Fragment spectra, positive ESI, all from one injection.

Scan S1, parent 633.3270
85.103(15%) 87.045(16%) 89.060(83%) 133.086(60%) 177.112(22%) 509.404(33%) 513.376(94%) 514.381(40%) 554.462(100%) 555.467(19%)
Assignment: Low-mass fragments fit 89.060 C4H9O2+, 87.045 C4H7O2+. Often a marker: 89.060 (polyethylene glycol unit); isomers are possible. RT 346 s.

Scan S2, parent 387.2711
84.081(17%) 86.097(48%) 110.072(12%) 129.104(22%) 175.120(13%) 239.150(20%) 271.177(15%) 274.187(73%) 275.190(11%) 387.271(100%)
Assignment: Tentative composition C17H35N6O4+. Confidence 0.57. RT 91 s.
Fragment ions: 387.271 precursor; 274.187 C11H24N5O3+; 271.177 C12H23N4O3+; 239.150 C11H19N4O2+; 175.120 C6H15N4O2+; 110.072 C5H8N3+; 86.097 C5H12N+; 84.081 C5H10N+
Possible structures for C17H34N6O4 [M+H]+ (probability): isoleucylvalylarginine, CCC(C)C(N)C(=O)NC(C(=O)NC(CCCN=C(N)N)C(=O)O)C(C)C: 0.19; Ile-Arg-Val, CCC(C)C(N)C(=O)NC(CCCN=C(N)N)C(=O)NC(C(=O)O)C(C)C: 0.10; VIR, CCC(C)C(NC(=O)C(N)C(C)C)C(=O)NC(CCCN=C(N)N)C(=O)O: 0.03; something else: 0.68

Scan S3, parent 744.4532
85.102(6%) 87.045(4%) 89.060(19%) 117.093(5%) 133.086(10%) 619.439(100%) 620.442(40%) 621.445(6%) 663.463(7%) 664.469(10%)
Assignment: Low-mass fragments fit 89.060 C4H9O2+, 85.102 C6H13+. Often a marker: 89.060 (polyethylene glycol unit); isomers are possible. RT 349 s.

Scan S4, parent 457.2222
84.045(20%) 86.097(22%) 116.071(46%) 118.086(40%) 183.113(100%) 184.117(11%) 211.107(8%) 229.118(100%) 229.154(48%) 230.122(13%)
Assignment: Low-mass fragments fit 118.086 C5H12NO2+, 116.071 C5H10NO2+, 86.097 C5H12N+, 84.045 C4H6NO+. Often a marker: 86.097 (leucine or isoleucine immonium), 84.045 (glutamate or glutamine fragment); isomers are possible. RT 60 s.

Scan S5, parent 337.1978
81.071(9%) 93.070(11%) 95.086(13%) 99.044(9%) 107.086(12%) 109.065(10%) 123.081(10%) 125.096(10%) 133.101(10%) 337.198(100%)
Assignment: Tentative composition C17H30NaO5+. Another ion of the same compound would help confirm this. Confidence 0.81. RT 231 s.
Fragment ions: 337.198 precursor; 133.101 C10H13+; 125.096 C8H13O+; 123.081 C8H11O+; 109.065 C7H9O+; 107.086 C8H11+; 99.044 C5H7O2+; 95.086 C7H11+; 93.070 C7H9+; 81.071 C6H9+

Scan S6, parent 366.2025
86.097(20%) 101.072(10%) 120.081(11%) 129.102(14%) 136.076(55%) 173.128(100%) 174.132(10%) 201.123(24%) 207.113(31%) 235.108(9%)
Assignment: Tentatively Thr-Val-Phe, CC(C)C(NC(=O)C(N)C(C)O)C(=O)NC(Cc1ccccc1)C(=O)O or a related isomer (C18H27N3O5, [M+H]+). Confidence 0.57. RT 126 s.
Fragment ions: 235.108 C12H15N2O3+; 207.113 C11H15N2O2+; 201.123 C9H17N2O3+; 173.128 C8H17N2O2+; 136.076 C8H10NO+; 129.102 C6H13N2O+; 120.081 C8H10N+; 86.097 C5H12N+
Possible structures for C18H27N3O5 [M+H]+ (probability): Thr-Val-Phe, CC(C)C(NC(=O)C(N)C(C)O)C(=O)NC(Cc1ccccc1)C(=O)O: 0.57; Val-Thr-Phe, CC(C)C(N)C(=O)NC(C(=O)NC(Cc1ccccc1)C(=O)O)C(C)O: 0.03; something else: 0.40

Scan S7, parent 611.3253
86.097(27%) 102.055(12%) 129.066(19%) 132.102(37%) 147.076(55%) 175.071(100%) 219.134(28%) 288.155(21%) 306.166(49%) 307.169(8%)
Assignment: Likely formula C12H23N3O6 ([2M+H]+, ion C24H47N6O12+). Another ion of the same compound would help confirm this. Confidence 0.81. RT 43 s.
Fragment ions: 306.166 C12H24N3O6+; 288.155 C12H22N3O5+; 219.134 C9H19N2O4+; 175.071 C6H11N2O4+; 147.076 C5H11N2O3+; 132.102 C6H14NO2+; 129.066 C5H9N2O2+; 102.055 C4H8NO2+; 86.097 C5H12N+

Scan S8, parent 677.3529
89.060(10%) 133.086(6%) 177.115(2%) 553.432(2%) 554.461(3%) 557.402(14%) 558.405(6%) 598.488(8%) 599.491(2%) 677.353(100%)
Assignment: Low-mass fragments fit 89.060 C4H9O2+. Often a marker: 89.060 (polyethylene glycol unit); isomers are possible. RT 346 s.

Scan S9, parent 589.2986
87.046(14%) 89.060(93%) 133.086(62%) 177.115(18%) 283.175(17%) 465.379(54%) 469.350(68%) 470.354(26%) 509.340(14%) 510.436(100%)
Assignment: Losses from the precursor: SO3 to 509.340. Low-mass fragments fit 133.086 C6H13O3+, 89.060 C4H9O2+. Often a marker: 133.086 (polyethylene glycol unit), 89.060 (polyethylene glycol unit); isomers are possible. RT 344 s.

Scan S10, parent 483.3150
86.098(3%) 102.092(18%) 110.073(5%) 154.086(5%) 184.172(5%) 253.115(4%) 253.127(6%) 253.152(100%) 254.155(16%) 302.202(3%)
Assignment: [2M+Na]+ of C11H22N2O3; probably H-Ile-Val-OH, CCC(C)C(N)C(=O)NC(C(=O)O)C(C)C or a near isomer. Likely class: Carboxylic acids and derivatives. Another ion of the same compound would help confirm this. Confidence 0.76. RT 72 s.
Fragment ions: 253.127 C9H18N4NaO3+; 154.086 C8H12NO2+; 102.092 C5H12NO+

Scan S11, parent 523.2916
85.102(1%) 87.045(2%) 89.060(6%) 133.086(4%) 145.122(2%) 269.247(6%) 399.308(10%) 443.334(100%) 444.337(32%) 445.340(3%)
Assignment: Tentatively CCCCCCCCCCCCCOCCOCCOCCOCCOCCOS(=O)(=O)O or a related isomer (C23H48O9S, [M+Na]+). Confidence 0.63. RT 343 s.
Fragment ions: 443.334 C23H48NaO6+ loss of SO3; 399.308 C21H44NaO5+; 269.247 C17H33O2+; 89.060 C4H9O2+
Possible structures for C23H48O9S [M+Na]+ (probability): CCCCCCCCCCCCCOCCOCCOCCOCCOCCOS(=O)(=O)O: 0.63; something else: 0.37

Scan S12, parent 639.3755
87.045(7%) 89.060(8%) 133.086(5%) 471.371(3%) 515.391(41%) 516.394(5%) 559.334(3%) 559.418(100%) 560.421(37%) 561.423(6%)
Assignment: Likely formula C29H60O11S ([M+Na]+, ion C29H60NaO11S+). Likely class: Organic sulfuric acids and derivatives. Confidence 0.87. RT 377 s.
Fragment ions: 559.418 C29H60NaO8+ loss of SO3; 515.391 C27H56NaO7+; 133.086 C6H13O3+; 89.060 C4H9O2+; 87.045 C4H7O2+
Possible structures for C29H60O11S [M+Na]+ (probability): CCCCCCCCCCCCCCCOCCOCCOCCOCCOCCOCCOCCOS(=O)(=O)O (in silico): 0.20; something else: 0.80

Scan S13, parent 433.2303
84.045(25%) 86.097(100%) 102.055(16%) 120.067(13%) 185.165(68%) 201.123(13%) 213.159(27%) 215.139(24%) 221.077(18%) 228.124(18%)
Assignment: Likely formula C18H32N4O8 ([M+H]+, ion C18H33N4O8+). This scan alone may not settle the call. Confidence 0.77. RT 45 s.
Fragment ions: 228.124 C11H18NO4+; 221.077 C7H13N2O6+; 215.139 C10H19N2O3+; 213.159 C11H21N2O2+; 201.123 C9H17N2O3+; 185.165 C10H21N2O+; 102.055 C4H8NO2+; 86.097 C5H12N+; 84.045 C4H6NO+

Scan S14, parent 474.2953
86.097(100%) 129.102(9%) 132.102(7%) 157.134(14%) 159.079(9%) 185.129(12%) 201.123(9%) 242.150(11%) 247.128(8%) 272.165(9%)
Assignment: Ranked ion formulas (unconfirmed): C26H40N3O5+, score 0.44. Low-mass fragments fit 86.097 C5H12N+. Often a marker: 86.097 (leucine or isoleucine immonium); isomers are possible. RT 123 s.

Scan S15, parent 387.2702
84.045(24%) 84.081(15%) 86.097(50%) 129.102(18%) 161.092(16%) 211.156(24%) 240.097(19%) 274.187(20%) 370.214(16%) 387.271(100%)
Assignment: Likely formula C17H34N6O4 ([M+H]+, ion C17H35N6O4+). This scan alone may not settle the call. Confidence 0.77. RT 52 s.
Fragment ions: 387.271 precursor; 274.187 C11H24N5O3+; 211.156 C10H19N4O+; 161.092 C6H13N2O3+; 129.102 C6H13N2O+; 86.097 C5H12N+; 84.081 C5H10N+; 84.045 C4H6NO+

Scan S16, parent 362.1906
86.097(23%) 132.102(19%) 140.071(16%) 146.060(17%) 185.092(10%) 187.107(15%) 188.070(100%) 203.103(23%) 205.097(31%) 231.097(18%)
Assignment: Tentative composition C15H28N3O7+. This spectrum alone may not be enough to confirm it. Confidence 0.55. RT 71 s.
Fragment ions: 231.097 C9H15N2O5+; 203.103 C8H15N2O4+; 188.070 C11H10NO2+; 187.107 C8H15N2O3+; 185.092 C8H13N2O3+; 146.060 C9H8NO+; 140.071 C7H10NO2+; 132.102 C6H14NO2+; 86.097 C5H12N+

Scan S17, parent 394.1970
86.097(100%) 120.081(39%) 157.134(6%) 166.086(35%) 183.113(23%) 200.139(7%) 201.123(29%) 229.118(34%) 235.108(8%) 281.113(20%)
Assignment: Likely formula C19H27N3O6 ([M+H]+, ion C19H28N3O6+). Confidence 0.98. RT 147 s.
Fragment ions: 281.113 C13H17N2O5+; 235.108 C12H15N2O3+; 229.118 C10H17N2O4+; 201.123 C9H17N2O3+; 200.139 C9H18N3O2+; 183.113 C9H15N2O2+; 166.086 C9H12NO2+; 157.134 C8H17N2O+; 120.081 C8H10N+; 86.097 C5H12N+
Possible structures for C19H27N3O6 [M+H]+ (probability): Ile-Asp-Phe, CCC(C)C(N)C(=O)NC(CC(=O)O)C(=O)NC(Cc1ccccc1)C(=O)O: 0.30; Leu-Asp-Phe, CC(C)CC(N)C(=O)NC(CC(=O)O)C(=O)NC(Cc1ccccc1)C(=O)O: 0.12; something else: 0.58

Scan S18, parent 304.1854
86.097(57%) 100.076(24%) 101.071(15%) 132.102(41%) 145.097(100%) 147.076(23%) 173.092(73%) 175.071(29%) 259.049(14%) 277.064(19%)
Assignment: Ranked ion formulas (unconfirmed): C13H26N3O5+, score 0.60. Top candidate: [M+H]+ of C13H25N3O5. Under C13H26N3O5+: peaks explained: 175.071 C6H11N2O4+, 173.092 C7H13N2O3+, 147.076 C5H11N2O3+, 145.097 C6H13N2O2+, 132.102 C6H14NO2+, 101.071 C4H9N2O+, 100.076 C5H10NO+, 86.097 C5H12N+. RT 66 s.

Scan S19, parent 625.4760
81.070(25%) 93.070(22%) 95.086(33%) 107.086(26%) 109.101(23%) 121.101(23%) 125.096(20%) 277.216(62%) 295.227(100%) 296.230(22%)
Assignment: Low-mass fragments fit 125.096 C8H13O+, 121.101 C9H13+, 109.101 C8H13+, 107.086 C8H11+, 95.086 C7H11+, 93.070 C7H9+, 81.070 C6H9+. RT 307 s.

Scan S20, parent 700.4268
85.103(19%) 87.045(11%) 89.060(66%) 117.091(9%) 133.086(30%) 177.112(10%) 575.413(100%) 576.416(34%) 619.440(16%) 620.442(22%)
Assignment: Tentative composition C36H62NO12+. Confidence 0.83. RT 350 s.
Fragment ions: 575.413 C31H59O9+; 177.112 C8H17O4+; 133.086 C6H13O3+; 117.091 C6H13O2+; 89.060 C4H9O2+; 87.045 C4H7O2+

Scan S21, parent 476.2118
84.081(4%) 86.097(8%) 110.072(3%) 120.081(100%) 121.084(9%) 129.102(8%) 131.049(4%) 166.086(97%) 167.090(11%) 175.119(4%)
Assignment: Low-mass fragments fit 129.102 C6H13N2O+, 120.081 C8H10N+, 86.097 C5H12N+. Often a marker: 120.081 (phenylalanine immonium); isomers are possible. RT 36 s.

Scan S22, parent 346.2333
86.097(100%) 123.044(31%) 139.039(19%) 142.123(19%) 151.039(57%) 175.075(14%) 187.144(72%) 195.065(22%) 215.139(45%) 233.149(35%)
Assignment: Tentative composition C16H32N3O5+. Confidence 0.59. RT 138 s.
Fragment ions: 233.149 C10H21N2O4+; 215.139 C10H19N2O3+; 187.144 C9H19N2O2+; 175.075 C11H11O2+; 151.039 C8H7O3+; 142.123 C8H16NO+; 139.039 C7H7O3+; 123.044 C7H7O2+; 86.097 C5H12N+
Possible structures for C16H31N3O5 [M+H]+ (probability): Thr-Ile-Ile, CCC(C)C(NC(=O)C(NC(=O)C(N)C(C)O)C(C)CC)C(=O)O: 0.14; Leu-Thr-Leu, CC(C)CC(N)C(=O)NC(C(=O)NC(CC(C)C)C(=O)O)C(C)O: 0.08; Thr-Leu-Ile, CCC(C)C(NC(=O)C(CC(C)C)NC(=O)C(N)C(C)O)C(=O)O: 0.08; Ile-Thr-Leu, CCC(C)C(N)C(=O)NC(C(=O)NC(CC(C)C)C(=O)O)C(C)O: 0.06; Ile-Thr-Ile, CCC(C)C(N)C(=O)NC(C(=O)NC(C(=O)O)C(C)CC)C(C)O: 0.04; something else: 0.60

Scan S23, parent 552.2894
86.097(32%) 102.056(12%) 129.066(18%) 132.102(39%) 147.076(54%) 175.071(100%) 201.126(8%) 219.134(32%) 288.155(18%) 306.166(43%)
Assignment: Low-mass fragments fit 147.076 C5H11N2O3+, 132.102 C6H14NO2+, 129.066 C5H9N2O2+, 86.097 C5H12N+. Often a marker: 86.097 (leucine or isoleucine immonium); isomers are possible. RT 43 s.

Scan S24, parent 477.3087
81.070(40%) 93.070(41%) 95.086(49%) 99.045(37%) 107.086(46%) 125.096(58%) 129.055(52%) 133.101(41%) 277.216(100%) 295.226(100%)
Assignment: Low-mass fragments fit 133.101 C10H13+, 129.055 C6H9O3+, 125.096 C8H13O+, 107.086 C8H11+, 99.045 C5H7O2+, 95.086 C7H11+, 93.070 C7H9+, 81.070 C6H9+. RT 261 s.

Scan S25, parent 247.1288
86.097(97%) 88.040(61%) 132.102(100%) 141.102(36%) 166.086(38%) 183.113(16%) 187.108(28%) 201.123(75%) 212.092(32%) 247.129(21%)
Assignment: Likely formula C10H18N2O5 ([M+H]+, ion C10H19N2O5+). Likely class: Carboxylic acids and derivatives. Confidence 0.97. RT 46 s.
Fragment ions: 247.129 precursor; 212.092 C10H14NO4+ loss of H2O + NH3; 201.123 C9H17N2O3+ loss of CH2O2; 187.108 C8H15N2O3+ loss of C2H4O2; 183.113 C9H15N2O2+ loss of CH2O2 + H2O; 166.086 C9H12NO2+ loss of CH7NO3; 141.102 C7H13N2O+; 132.102 C6H14NO2+; 88.040 C3H6NO2+; 86.097 C5H12N+
Possible structures for C10H18N2O5 [M+H]+ (probability): Asp-Ile, CCC(C)C(NC(=O)C(N)CC(=O)O)C(=O)O: 0.23; aspartylleucine, CC(C)CC(NC(=O)C(N)CC(=O)O)C(=O)O: 0.15; something else: 0.62

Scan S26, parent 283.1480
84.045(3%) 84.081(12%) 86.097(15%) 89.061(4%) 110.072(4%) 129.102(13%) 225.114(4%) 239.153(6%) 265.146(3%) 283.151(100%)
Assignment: Low-mass fragments fit 129.102 C6H13N2O+, 86.097 C5H12N+, 84.081 C5H10N+, 84.045 C4H6NO+. Often a marker: 86.097 (leucine or isoleucine immonium), 84.081 (lysine or pipecolate immonium), 84.045 (glutamate or glutamine fragment); isomers are possible. RT 82 s.

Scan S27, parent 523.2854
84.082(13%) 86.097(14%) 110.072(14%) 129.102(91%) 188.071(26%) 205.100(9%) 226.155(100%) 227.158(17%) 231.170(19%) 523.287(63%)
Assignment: Low-mass fragments fit 86.097 C5H12N+, 84.082 C5H10N+. RT 70 s.

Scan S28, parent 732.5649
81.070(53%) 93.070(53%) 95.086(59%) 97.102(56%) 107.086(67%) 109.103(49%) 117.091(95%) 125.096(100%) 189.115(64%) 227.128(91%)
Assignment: Ranked ion formulas (unconfirmed): C40H78NO10+, score 0.24. Low-mass fragments fit 125.096 C8H13O+, 117.091 C6H13O2+, 107.086 C8H11+, 97.102 C7H13+, 95.086 C7H11+, 93.070 C7H9+, 81.070 C6H9+. RT 302 s.

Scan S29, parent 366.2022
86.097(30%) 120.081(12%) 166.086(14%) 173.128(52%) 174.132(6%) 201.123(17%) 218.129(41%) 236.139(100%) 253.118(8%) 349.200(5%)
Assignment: Likely formula C18H27N3O5 ([M+H]+, ion C18H28N3O5+). Confidence 0.83. RT 148 s.
Fragment ions: 253.118 C12H17N2O4+; 236.139 C12H18N3O2+; 218.129 C12H16N3O+; 201.123 C9H17N2O3+; 173.128 C8H17N2O2+; 166.086 C9H12NO2+; 120.081 C8H10N+; 86.097 C5H12N+
Possible structures for C18H27N3O5 [M+H]+ (probability): Leu-Ser-Phe, CC(C)CC(N)C(=O)NC(CO)C(=O)NC(Cc1ccccc1)C(=O)O: 0.14; Ser-Leu-Phe, CC(C)CC(NC(=O)C(N)CO)C(=O)NC(Cc1ccccc1)C(=O)O: 0.14; Ser-Ile-Phe, CCC(C)C(NC(=O)C(N)CO)C(=O)NC(Cc1ccccc1)C(=O)O: 0.13; Ile-Ser-Phe, CCC(C)C(N)C(=O)NC(CO)C(=O)NC(Cc1ccccc1)C(=O)O: 0.07; Thr-Val-Phe, CC(C)C(NC(=O)C(N)C(C)O)C(=O)NC(Cc1ccccc1)C(=O)O: 0.04; something else: 0.48

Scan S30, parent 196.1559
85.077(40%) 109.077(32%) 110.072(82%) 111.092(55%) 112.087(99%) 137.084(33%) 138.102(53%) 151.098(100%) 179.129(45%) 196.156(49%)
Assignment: Tentative composition C9H18N5+. Confidence 0.88. RT 453 s.
Fragment ions: 196.156 precursor; 179.129 C9H15N4+ loss of NH3; 151.098 C7H11N4+ loss of C2H7N; 138.102 C7H12N3+ loss of C2H6N2; 112.087 C5H10N3+ loss of C4H8N2; 111.092 C6H11N2+ loss of C3H7N3; 110.072 C5H8N3+ loss of C4H10N2; 109.077 C6H9N2+ loss of C3H9N3

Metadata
Listed for the study as a whole: Homo sapiens, environmental samples
Mass spectrometer: Orbitrap (Q-Exactive)
Study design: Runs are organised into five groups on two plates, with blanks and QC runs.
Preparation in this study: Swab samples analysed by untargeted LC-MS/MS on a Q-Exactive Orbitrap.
Sample: material: swab
MassIVE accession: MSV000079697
